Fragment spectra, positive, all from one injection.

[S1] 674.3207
126.0238 17
255.2088 57
309.2574 60 C23H33+
319.2403 17
337.2513 67
355.2615 44
462.2668 100
463.2717 30
480.2730 86
498.2864 17 C29H40NO6+
Result: Ion formula probably C32H52NO12S+. A better scan would help confirm this. Observed at 4.1 min.

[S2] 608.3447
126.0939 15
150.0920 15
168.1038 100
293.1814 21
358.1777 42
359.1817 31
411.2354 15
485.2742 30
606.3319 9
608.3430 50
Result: Ion formula probably C32H50NO10+. A better scan would help confirm this. Observed at 4.1 min.

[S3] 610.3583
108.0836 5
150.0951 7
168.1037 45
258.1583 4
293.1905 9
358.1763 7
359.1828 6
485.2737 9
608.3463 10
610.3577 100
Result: C33H48N5O6+; most likely C33H47N5O6 as [M+H]+. No structure assigned. Observed at 4.1 min.

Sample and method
Source given for the study: animalia
Acquired on: maXis
Preparation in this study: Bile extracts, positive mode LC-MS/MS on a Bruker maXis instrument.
Material: bile
Method: positive mode LC-MS/MS, maXis
Title: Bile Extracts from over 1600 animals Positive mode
